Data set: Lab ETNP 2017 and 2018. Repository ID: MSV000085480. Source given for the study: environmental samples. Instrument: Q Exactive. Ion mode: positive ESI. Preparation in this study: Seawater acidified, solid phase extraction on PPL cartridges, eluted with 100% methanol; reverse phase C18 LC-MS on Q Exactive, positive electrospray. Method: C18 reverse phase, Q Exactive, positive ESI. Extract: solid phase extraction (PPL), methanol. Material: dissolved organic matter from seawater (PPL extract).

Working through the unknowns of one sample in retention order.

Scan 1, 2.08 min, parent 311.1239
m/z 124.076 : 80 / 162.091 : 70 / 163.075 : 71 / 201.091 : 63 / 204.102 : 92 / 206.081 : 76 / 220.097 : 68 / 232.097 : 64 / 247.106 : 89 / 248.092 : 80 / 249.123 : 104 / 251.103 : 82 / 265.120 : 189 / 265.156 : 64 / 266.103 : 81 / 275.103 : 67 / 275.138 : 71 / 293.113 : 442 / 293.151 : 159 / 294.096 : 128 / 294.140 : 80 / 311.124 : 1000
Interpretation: C14H19N2O6+; most likely C14H18N2O6 as [M+H]+. No structure assigned. Confidence 0.84.
Peak assignments: m/z 124.076 C7H10NO+ (loss of C7H9NO5); m/z 162.091 C10H12NO+ (loss of C4H7NO5); m/z 163.075 C10H11O2+ (loss of C4H8N2O4); m/z 201.091 C13H13O2+ (loss of CH6N2O4); m/z 204.102 C12H14NO2+ (loss of C2H5NO4); m/z 206.081 C11H12NO3+ (loss of C3H7NO3); m/z 220.097 C12H14NO3+ (loss of C2H5NO3); m/z 232.097 C13H14NO3+ (loss of CH5NO3); m/z 248.092 C13H14NO4+ (loss of CH5NO2); m/z 249.123 C13H17N2O3+ (loss of CH2O3); m/z 251.103 C12H15N2O4+ (loss of C2H4O2); m/z 266.103 C13H16NO5+ (loss of CH3NO); m/z 275.103 C14H15N2O4+ (loss of 2 H2O); m/z 293.113 C14H17N2O5+ (loss of H2O); m/z 294.096 C14H16NO6+ (loss of NH3); m/z 311.124 C14H19N2O6+ precursor

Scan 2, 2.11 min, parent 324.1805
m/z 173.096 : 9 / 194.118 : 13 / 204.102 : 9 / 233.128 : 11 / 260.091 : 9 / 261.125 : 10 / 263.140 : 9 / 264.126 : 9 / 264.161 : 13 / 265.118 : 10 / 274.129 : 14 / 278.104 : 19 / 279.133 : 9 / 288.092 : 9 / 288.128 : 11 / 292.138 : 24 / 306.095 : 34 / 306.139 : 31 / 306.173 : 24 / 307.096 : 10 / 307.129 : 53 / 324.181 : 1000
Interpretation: Ion formula probably C17H26NO5+.

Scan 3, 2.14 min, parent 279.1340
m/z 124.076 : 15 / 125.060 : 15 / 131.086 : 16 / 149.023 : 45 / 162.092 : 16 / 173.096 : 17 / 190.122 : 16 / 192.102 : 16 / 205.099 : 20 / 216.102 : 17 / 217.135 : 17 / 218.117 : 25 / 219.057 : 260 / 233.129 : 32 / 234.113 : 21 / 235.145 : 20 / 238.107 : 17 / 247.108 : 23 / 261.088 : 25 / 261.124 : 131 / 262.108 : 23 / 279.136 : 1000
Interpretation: Losses from the precursor: H2O to 261.124, CH2O2 to 233.129. Small ions: 125.060 C7H9O2+, 124.076 C7H10NO+. No formula scored well. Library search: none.

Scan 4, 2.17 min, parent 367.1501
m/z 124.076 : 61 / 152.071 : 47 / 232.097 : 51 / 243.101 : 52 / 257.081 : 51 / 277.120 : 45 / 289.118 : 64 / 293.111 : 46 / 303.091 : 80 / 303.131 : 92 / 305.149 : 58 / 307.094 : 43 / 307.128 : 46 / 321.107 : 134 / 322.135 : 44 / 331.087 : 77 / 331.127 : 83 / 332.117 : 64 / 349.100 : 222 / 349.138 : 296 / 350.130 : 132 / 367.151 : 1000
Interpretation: Ion formula probably C17H23N2O7+. This ion alone may not settle the call. Confidence 0.52.
Peak assignments: m/z 124.076 C7H10NO+; m/z 152.071 C8H10NO2+; m/z 232.097 C13H14NO3+ (loss of C4H9NO4); m/z 243.101 C15H15O3+ (loss of C2H8N2O4); m/z 257.081 C15H13O4+ (loss of C2H10N2O3); m/z 289.118 C15H17N2O4+ (loss of C2H6O3); m/z 303.131 C13H21NO7+•; m/z 305.149 C16H21N2O4+ (loss of CH2O3); m/z 307.128 C15H19N2O5+ (loss of C2H4O2); m/z 349.138 C17H21N2O6+ (loss of H2O); m/z 367.151 C17H23N2O7+ precursor

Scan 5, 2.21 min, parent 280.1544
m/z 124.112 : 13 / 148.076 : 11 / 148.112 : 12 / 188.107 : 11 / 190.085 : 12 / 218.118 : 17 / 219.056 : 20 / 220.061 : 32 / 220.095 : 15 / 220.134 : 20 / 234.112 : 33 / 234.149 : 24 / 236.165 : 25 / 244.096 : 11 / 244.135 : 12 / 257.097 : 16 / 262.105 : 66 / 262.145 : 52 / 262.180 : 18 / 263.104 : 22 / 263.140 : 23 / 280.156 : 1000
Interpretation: Ion formula probably C15H22NO4+.

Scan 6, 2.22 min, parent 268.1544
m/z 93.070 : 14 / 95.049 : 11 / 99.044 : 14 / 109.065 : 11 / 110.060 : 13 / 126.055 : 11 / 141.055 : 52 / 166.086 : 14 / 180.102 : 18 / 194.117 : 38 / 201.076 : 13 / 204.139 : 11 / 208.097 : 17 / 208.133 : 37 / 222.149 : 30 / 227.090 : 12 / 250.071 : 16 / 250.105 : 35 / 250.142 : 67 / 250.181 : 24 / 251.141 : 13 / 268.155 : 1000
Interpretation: Ion formula probably C14H22NO4+. Confidence 0.79.
Peak assignments: m/z 93.070 C7H9+ (loss of C7H13NO4); m/z 95.049 C6H7O+ (loss of C8H15NO3); m/z 99.044 C5H7O2+ (loss of C9H15NO2); m/z 109.065 C7H9O+ (loss of C7H13NO3); m/z 110.060 C6H8NO+ (loss of C8H14O3); m/z 126.055 C6H8NO2+ (loss of C8H14O2); m/z 141.055 C7H9O3+ (loss of C7H13NO); m/z 166.086 C9H12NO2+ (loss of C5H10O2); m/z 180.102 C10H14NO2+ (loss of C4H8O2); m/z 194.117 C11H16NO2+ (loss of C3H6O2); m/z 204.139 C13H18NO+ (loss of CH2O2 + H2O); m/z 208.097 C11H14NO3+ (loss of C3H8O); m/z 208.133 C12H18NO2+ (loss of C2H4O2); m/z 222.149 C13H20NO2+ (loss of CH2O2); m/z 268.155 C14H22NO4+ precursor
Possible structures for C14H21NO4 [M+H]+ (probability): O=C(O)CCCCCN1C(=O)C2CCCCC2C1=O: 0.05; Aspersitin, CCC(C)C(=O)C1=C(N)C(C)(O)C(=O)C(C)=C1OC: 0.05; something else: 0.90

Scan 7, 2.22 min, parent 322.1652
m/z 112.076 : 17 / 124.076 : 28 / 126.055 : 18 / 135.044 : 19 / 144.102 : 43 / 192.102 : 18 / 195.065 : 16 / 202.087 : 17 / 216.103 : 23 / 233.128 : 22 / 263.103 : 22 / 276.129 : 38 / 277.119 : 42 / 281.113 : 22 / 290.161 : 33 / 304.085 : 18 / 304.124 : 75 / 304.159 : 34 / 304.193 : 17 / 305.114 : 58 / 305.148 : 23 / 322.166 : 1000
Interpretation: Ion formula probably C17H24NO5+. A better scan would help confirm this.

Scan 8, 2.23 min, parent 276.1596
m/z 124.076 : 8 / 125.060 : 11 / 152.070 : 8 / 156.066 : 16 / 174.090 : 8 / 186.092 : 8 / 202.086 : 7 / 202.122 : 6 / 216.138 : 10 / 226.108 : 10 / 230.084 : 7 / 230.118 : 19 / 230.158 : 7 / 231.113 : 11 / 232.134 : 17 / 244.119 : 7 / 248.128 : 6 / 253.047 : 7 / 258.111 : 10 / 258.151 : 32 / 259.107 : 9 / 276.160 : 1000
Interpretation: Ion formula probably C16H22NO3+. Confidence 0.81.
Peak assignments: m/z 124.076 C7H10NO+ (loss of C9H12O2); m/z 125.060 C7H9O2+ (loss of C9H13NO); m/z 152.070 C8H10NO2+ (loss of C8H12O); m/z 156.066 C7H10NO3+ (loss of C9H12); m/z 186.092 C12H12NO+ (loss of C4H10O2); m/z 202.086 C12H12NO2+ (loss of C4H10O); m/z 202.122 C13H16NO+ (loss of C3H6O2); m/z 216.138 C14H18NO+ (loss of C2H4O2); m/z 230.118 C14H16NO2+ (loss of C2H6O); m/z 232.134 C14H18NO2+ (loss of C2H4O); m/z 248.128 C14H18NO3+ (loss of C2H4); m/z 276.160 C16H22NO3+ precursor
Possible structures for C16H21NO3 [M+H]+ (probability): Annotine, CC12CC34C5CCCN3CC=CC4(O)C1CC5OC2=O: 0.18; something else: 0.82

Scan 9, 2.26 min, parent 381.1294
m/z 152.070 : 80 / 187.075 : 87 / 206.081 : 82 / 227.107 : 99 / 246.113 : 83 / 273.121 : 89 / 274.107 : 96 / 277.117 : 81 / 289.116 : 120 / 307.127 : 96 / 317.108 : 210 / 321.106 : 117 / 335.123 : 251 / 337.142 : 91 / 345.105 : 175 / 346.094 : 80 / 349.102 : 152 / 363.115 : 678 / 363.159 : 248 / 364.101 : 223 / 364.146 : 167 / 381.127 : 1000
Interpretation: Losses from the precursor: CH2O2 to 335.123. Small ions: 152.070 C8H10NO2+. No formula scored well. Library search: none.

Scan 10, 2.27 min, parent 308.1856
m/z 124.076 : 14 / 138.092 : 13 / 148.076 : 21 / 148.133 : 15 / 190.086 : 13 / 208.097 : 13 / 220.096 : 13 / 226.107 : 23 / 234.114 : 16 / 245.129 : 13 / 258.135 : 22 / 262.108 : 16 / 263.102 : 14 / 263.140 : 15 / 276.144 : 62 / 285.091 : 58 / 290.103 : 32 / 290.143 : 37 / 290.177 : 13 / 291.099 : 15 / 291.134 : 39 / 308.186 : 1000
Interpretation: Ion formula probably C17H26NO4+. A better scan would help confirm this.

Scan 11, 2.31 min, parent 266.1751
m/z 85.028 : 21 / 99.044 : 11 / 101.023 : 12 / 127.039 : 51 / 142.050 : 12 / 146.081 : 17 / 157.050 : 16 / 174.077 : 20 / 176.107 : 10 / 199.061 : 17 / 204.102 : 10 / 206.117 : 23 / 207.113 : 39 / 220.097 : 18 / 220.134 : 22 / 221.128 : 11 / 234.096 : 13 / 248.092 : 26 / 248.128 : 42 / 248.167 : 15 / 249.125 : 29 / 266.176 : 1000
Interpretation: Composition C15H24NO3+; not identified further. A better scan would help confirm this.

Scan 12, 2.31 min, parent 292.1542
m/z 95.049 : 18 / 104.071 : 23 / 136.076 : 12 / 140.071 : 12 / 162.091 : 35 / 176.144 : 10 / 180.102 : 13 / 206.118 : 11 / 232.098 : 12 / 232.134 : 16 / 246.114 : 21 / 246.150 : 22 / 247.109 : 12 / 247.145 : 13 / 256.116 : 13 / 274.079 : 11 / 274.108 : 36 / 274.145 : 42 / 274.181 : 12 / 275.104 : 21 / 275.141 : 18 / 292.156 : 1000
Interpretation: C16H22NO4+; most likely C16H21NO4 as [M+H]+. No structure assigned.

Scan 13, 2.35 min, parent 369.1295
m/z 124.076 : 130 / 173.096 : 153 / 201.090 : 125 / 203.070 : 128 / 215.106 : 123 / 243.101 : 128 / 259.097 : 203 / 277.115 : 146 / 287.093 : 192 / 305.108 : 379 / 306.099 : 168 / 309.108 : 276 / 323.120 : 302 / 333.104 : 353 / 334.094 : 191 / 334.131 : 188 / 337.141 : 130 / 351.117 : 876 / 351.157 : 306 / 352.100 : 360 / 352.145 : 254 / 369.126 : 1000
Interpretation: Losses from the precursor: H2O + NH3 to 334.094, C2H4O2 to 309.108. Small ions: 124.076 C7H10NO+. No formula scored well. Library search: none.

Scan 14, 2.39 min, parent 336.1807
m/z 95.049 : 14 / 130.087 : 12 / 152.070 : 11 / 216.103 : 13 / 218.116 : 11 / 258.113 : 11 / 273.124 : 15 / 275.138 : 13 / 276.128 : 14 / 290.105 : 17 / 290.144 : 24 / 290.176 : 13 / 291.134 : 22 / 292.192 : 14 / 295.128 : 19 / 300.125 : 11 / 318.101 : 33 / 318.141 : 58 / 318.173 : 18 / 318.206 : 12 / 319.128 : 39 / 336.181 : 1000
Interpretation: Ion formula probably C18H26NO5+.

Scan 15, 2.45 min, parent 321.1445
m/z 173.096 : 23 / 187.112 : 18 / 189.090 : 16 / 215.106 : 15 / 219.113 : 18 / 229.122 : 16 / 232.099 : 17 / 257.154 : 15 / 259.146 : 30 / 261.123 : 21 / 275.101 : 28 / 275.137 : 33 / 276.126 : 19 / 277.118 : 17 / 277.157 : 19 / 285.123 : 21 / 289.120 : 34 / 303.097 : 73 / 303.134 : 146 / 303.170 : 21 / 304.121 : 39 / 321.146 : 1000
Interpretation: Composition C16H21N2O5+; not identified further. A better scan would help confirm this. Confidence 0.96.
Peak assignments: m/z 173.096 C12H13O+ (loss of C4H8N2O4); m/z 187.112 C13H15O+ (loss of C3H6N2O4); m/z 189.090 C12H13O2+ (loss of C4H8N2O3); m/z 215.106 C14H15O2+ (loss of C2H6N2O3); m/z 219.113 C12H15N2O2+ (loss of C4H6O3); m/z 229.122 C15H17O2+ (loss of CH4N2O3); m/z 232.099 C16H12N2+•; m/z 261.123 C14H17N2O3+ (loss of C2H4O2); m/z 277.118 C14H17N2O4+ (loss of C2H4O); m/z 285.123 C16H17N2O3+ (loss of 2 H2O); m/z 303.134 C16H19N2O4+ (loss of H2O); m/z 321.146 C16H21N2O5+ precursor

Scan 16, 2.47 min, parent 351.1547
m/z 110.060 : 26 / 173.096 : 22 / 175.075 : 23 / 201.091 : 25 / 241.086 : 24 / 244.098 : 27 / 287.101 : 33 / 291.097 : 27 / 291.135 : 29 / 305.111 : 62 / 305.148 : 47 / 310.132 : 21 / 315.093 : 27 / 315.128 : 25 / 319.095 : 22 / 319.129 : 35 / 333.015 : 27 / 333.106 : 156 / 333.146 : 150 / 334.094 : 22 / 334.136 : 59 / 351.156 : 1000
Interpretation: Composition C17H23N2O6+; not identified further. A better scan would help confirm this.

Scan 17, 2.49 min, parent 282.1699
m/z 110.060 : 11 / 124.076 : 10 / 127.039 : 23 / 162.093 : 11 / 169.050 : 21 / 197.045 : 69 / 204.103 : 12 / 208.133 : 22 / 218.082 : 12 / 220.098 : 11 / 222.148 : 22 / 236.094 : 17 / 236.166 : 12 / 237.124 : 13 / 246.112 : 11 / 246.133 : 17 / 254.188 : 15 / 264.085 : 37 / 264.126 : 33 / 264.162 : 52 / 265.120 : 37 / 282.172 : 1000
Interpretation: Losses from the precursor: CH2O2 to 236.166, C2H4O2 to 222.148. Small ions: 169.050 C8H9O4+, 127.039 C6H7O3+, 124.076 C7H10NO+, 110.060 C6H8NO+. No formula scored well. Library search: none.

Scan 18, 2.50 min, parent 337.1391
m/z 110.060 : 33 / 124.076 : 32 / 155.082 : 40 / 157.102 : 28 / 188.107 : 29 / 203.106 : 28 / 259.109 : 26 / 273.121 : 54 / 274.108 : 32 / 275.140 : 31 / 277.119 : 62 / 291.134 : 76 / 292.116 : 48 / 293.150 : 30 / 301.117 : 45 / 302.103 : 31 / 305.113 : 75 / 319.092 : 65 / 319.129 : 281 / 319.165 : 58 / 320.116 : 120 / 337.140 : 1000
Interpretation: Ion formula probably C16H21N2O6+. Confidence 0.90.
Peak assignments: m/z 110.060 C6H8NO+; m/z 124.076 C7H10NO+; m/z 155.082 C7H11N2O2+ (loss of C9H10O4); m/z 157.102 C12H13+ (loss of C4H8N2O6); m/z 188.107 C12H14NO+ (loss of C4H7NO5); m/z 203.106 C13H15O2+ (loss of C3H6N2O4); m/z 273.121 C12H19NO6+•; m/z 274.108 C15H16NO4+ (loss of CH5NO2); m/z 277.119 C14H17N2O4+ (loss of C2H4O2); m/z 291.134 C15H19N2O4+ (loss of CH2O2); m/z 293.150 C15H21N2O4+ (loss of CO2); m/z 302.103 C16H16NO5+ (loss of H2O + NH3); m/z 305.113 C15H17N2O5+ (loss of CH4O); m/z 319.129 C16H19N2O5+ (loss of H2O); m/z 337.140 C16H21N2O6+ precursor

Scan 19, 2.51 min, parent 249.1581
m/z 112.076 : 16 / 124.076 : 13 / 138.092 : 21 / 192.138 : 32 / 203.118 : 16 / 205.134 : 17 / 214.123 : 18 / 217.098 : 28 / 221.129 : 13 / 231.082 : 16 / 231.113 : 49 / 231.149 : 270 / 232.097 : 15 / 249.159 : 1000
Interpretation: Small ions: 138.092 C8H12NO+, 112.076 C6H10NO+. No formula scored well. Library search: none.

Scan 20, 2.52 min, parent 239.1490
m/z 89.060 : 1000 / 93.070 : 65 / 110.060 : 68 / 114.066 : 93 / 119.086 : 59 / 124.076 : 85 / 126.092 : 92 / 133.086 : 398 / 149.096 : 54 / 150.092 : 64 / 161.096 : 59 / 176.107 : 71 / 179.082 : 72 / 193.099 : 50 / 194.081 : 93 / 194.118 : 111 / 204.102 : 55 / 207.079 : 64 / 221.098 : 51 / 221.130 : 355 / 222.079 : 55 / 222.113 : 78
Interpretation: Small ions: 150.092 C9H12NO+, 133.086 C6H13O3+, 126.092 C7H12NO+, 124.076 C7H10NO+, 114.066 C4H8N3O+, 110.060 C6H8NO+, 89.060 C4H9O2+. No formula scored well. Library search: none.

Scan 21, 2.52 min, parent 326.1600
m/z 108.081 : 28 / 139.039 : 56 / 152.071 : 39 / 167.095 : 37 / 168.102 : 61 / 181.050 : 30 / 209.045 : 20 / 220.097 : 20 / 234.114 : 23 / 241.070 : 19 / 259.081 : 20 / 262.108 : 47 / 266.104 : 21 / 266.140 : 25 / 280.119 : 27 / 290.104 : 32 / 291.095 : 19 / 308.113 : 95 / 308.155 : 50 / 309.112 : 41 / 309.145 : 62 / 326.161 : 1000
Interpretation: Losses from the precursor: C2H6O to 280.119, C2H4O2 to 266.140. Small ions: 168.102 C9H14NO2+, 152.071 C8H10NO2+, 139.039 C7H7O3+, 108.081 C7H10N+. No formula scored well. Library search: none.

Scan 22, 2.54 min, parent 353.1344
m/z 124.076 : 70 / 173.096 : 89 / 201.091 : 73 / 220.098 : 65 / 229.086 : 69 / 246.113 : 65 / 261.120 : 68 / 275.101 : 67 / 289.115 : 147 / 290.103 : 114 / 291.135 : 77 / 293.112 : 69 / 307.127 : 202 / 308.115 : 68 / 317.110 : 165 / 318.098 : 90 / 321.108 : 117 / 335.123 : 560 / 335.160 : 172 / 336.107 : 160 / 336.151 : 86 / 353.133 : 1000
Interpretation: Ion formula probably C16H21N2O7+. Confidence 0.60.
Peak assignments: m/z 124.076 C7H10NO+; m/z 173.096 C12H13O+ (loss of C4H8N2O6); m/z 201.091 C13H13O2+ (loss of C3H8N2O5); m/z 229.086 C14H13O3+ (loss of C2H8N2O4); m/z 246.113 C14H16NO3+ (loss of C2H5NO4); m/z 290.103 C15H16NO5+ (loss of CH5NO2); m/z 291.135 C15H19N2O4+ (loss of CH2O3); m/z 293.112 C14H17N2O5+ (loss of C2H4O2); m/z 318.098 C16H16NO6+ (loss of H2O + NH3); m/z 321.108 C15H17N2O6+ (loss of CH4O); m/z 335.123 C16H19N2O6+ (loss of H2O); m/z 353.133 C16H21N2O7+ precursor
